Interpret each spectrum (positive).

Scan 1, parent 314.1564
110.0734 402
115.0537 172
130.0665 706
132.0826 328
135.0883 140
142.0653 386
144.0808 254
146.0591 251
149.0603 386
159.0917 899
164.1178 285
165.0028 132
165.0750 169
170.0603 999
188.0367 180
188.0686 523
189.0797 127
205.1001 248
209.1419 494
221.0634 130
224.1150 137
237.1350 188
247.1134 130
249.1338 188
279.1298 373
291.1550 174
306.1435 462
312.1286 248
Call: Small ions: 142.0653 C10H8N+, 130.0665 C9H8N+. Formula: undetermined. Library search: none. Observed at 4.5 min.

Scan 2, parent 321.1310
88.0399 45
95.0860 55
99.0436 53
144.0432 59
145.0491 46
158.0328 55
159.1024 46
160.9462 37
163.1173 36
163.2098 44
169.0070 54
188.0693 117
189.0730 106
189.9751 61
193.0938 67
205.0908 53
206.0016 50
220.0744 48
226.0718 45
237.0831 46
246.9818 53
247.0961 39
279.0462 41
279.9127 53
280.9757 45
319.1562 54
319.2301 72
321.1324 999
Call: Composition C15H22NaO6+; not identified further. This ion alone may not settle the call. Observed at 4.5 min.

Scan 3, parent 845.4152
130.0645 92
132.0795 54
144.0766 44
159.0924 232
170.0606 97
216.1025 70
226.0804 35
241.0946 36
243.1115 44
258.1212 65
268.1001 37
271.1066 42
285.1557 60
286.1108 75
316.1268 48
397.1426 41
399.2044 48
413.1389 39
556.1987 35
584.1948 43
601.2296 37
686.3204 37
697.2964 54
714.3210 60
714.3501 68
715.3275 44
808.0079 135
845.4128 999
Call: Small ions: 159.0924 C10H11N2+. Formula: undetermined. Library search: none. Observed at 4.6 min.

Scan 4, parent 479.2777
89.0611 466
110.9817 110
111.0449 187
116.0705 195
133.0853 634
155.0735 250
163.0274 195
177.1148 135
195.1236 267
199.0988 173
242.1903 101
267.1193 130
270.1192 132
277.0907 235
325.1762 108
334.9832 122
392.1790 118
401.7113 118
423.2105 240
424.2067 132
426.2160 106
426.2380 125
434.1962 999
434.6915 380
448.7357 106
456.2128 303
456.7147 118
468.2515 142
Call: Small ions: 116.0705 C5H10NO2+, 111.0449 C6H7O2+. Formula: undetermined. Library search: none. Observed at 4.7 min.

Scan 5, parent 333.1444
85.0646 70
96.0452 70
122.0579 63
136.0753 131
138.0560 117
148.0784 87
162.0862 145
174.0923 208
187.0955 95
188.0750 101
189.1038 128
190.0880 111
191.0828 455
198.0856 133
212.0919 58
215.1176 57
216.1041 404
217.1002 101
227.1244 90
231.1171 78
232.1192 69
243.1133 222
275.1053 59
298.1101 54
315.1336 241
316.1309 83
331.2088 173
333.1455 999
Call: Ion formula probably C17H21N2O5+. (p = 0.59). Observed at 4.8 min.
Fragment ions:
333.1455: C17H21N2O5+ (precursor)
298.1101: C17H16NO4+ loss of H2O + NH3
275.1053: C14H15N2O4+ loss of C3H6O
243.1133: C14H15N2O2+ loss of C3H6O3
216.1041: C13H14NO2+ loss of C4H7NO3
191.0828: C10H11N2O2+ loss of C7H10O3
190.0880: C11H12NO2+ loss of C6H9NO3
189.1038: C11H13N2O+ loss of C6H8O4
174.0923: C11H12NO+ loss of C6H9NO4
138.0560: C7H8NO2+ loss of C10H13NO3
96.0452: C5H6NO+
85.0646: C5H9O+

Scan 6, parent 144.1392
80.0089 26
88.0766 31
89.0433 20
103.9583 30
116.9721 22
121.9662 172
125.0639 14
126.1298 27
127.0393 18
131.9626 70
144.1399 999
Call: Neutral losses: H2O to 126.1298, C4H8 to 88.0766. Small ions: 88.0766 C4H10NO+. Formula: undetermined. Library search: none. Observed at 5.5 min.

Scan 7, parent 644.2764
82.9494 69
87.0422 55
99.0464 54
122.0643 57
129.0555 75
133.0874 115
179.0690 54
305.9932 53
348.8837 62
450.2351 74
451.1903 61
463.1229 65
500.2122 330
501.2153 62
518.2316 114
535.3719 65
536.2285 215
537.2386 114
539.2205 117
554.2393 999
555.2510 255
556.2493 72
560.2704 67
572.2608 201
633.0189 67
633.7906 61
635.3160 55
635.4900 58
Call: Small ions: 133.0874 C6H13O3+, 129.0555 C6H9O3+. Formula: undetermined. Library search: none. Observed at 5.8 min.

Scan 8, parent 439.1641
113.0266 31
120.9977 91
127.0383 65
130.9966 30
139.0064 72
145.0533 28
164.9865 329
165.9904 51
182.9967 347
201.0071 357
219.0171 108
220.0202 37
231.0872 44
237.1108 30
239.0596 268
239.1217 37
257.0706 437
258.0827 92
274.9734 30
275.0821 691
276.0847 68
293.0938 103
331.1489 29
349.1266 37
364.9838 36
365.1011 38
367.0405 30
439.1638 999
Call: Tentative formulas, best first: C19H27N4O6S+, score 0.21. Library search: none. Observed at 5.9 min.

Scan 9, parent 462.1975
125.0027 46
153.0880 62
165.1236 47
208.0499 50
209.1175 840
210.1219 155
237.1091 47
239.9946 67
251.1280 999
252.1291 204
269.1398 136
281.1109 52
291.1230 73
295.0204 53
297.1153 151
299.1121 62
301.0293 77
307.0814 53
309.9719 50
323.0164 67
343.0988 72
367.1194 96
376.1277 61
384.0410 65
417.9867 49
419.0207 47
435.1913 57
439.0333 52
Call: Likely formula C20H28O11 ([M+NH4]+, ion C20H32NO11+). Observed at 6.1 min.

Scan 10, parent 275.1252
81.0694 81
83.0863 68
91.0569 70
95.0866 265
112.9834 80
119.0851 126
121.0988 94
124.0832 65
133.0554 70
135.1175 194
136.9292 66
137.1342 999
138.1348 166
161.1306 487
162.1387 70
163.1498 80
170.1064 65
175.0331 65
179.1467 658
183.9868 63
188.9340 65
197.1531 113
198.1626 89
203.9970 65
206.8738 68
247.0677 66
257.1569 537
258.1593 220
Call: Small ions: 135.1175 C10H15+, 95.0866 C7H11+, 83.0863 C6H11+. Formula: undetermined. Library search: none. Observed at 6.1 min.

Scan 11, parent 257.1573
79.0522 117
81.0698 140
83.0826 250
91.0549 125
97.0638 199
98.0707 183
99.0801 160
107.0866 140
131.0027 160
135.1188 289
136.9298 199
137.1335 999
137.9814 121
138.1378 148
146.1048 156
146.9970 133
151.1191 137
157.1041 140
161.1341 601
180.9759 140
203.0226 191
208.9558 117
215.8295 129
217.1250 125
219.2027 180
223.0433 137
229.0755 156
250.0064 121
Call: Ion formula probably C14H25O2S+. This ion alone may not settle the call. Some main peaks are unassigned, so the spectrum may be mixed. Observed at 6.1 min.

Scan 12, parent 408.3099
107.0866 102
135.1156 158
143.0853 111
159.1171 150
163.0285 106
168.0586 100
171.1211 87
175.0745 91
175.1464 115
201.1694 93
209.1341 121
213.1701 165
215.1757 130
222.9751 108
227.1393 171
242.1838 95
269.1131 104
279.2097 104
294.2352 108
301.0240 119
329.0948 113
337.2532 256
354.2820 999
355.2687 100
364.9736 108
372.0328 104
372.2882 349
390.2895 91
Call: Likely formula C24H41NO4 ([M+H]+, ion C24H42NO4+). Observed at 6.2 min.

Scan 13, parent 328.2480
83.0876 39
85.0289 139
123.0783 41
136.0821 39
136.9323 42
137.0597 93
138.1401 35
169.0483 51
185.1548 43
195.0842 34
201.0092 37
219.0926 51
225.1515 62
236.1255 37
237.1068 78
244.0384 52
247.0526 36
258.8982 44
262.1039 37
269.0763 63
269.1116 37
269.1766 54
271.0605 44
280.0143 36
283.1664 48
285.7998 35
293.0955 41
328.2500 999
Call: Ion formula probably C18H34NO4+. Observed at 6.3 min.

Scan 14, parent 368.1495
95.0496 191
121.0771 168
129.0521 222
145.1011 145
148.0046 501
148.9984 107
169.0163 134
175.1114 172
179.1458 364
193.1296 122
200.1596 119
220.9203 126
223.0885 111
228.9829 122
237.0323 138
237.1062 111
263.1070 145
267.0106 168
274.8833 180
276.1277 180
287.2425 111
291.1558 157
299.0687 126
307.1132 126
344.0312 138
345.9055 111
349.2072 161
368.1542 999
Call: Small ions: 121.0771 C7H9N2+, 95.0496 C6H7O+. Formula: undetermined. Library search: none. Observed at 6.4 min.

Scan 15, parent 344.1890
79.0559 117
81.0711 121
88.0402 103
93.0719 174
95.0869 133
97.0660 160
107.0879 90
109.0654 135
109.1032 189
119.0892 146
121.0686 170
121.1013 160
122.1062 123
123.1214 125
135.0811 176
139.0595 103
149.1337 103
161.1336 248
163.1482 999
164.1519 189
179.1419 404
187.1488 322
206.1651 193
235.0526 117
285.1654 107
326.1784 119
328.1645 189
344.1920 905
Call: Ion formula probably C17H30NO4S+. (p = 0.79). Observed at 6.4 min.
Fragment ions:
344.1920: C17H30NO4S+ (precursor)
187.1488: C14H19+ loss of C3H11NO4S
163.1482: C12H19+ loss of C5H11NO4S
161.1336: C12H17+ loss of C5H13NO4S
149.1337: C11H17+ loss of C6H13NO4S
135.0811: C9H11O+
121.1013: C9H13+
121.0686: C5H13OS+
119.0892: C6H15S+
109.0654: C7H9O+
97.0660: C6H9O+
95.0869: C7H11+
88.0402: C3H6NO2+
81.0711: C6H9+

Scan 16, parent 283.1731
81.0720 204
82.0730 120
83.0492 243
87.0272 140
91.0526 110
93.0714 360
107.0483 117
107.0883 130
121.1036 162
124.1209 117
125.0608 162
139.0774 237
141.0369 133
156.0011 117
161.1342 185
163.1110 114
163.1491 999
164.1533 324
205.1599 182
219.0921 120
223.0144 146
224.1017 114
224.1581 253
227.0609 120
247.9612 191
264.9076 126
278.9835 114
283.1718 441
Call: Ion formula probably C16H27O2S+. This ion alone may not settle the call. Observed at 6.6 min.

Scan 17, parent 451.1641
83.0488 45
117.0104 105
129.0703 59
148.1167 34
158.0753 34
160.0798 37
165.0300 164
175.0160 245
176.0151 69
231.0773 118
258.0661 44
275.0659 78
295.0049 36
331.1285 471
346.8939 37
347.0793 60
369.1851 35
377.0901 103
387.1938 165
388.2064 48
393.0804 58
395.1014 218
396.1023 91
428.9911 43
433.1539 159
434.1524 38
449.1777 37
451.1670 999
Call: Small ions: 129.0703 C10H9+. Formula: undetermined. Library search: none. Observed at 6.6 min.

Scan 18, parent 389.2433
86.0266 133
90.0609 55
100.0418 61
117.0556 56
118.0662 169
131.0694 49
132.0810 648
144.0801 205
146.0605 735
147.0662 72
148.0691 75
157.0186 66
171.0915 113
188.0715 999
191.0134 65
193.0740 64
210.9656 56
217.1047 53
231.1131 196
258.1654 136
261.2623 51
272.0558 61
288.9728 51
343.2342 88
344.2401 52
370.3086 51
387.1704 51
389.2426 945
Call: Tentative formulas, best first: C22H33N2O4+, score 0.93. Top candidate: [M+H]+ of C22H32N2O4. If C22H33N2O4+: fragments: 231.1131 C13H15N2O2+, 188.0715 C11H10NO2+, 146.0605 C9H8NO+, 132.0810 C9H10N+, 118.0662 C8H8N+, 117.0556 C5H9O3+. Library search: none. Observed at 6.7 min.

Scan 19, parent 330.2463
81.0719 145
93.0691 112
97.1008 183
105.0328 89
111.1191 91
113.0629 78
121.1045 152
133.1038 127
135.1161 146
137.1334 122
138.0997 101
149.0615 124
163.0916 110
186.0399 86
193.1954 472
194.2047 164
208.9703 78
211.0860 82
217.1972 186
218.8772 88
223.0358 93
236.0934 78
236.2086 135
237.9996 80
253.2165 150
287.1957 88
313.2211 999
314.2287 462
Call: Neutral losses: NH3 to 313.2211. Small ions: 137.1334 C10H17+. Tentative formulas, best first: C18H36NO2S+, score 0.40. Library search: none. Observed at 7.6 min.

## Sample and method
Species: Mus musculus
Acquired on: maXis 4G
Study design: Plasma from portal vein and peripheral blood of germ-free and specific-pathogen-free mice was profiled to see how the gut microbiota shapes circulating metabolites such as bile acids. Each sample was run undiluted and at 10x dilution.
Dose: undiluted
Extract: methanol
Setting: germ-free
Material: peripheral blood plasma
Title: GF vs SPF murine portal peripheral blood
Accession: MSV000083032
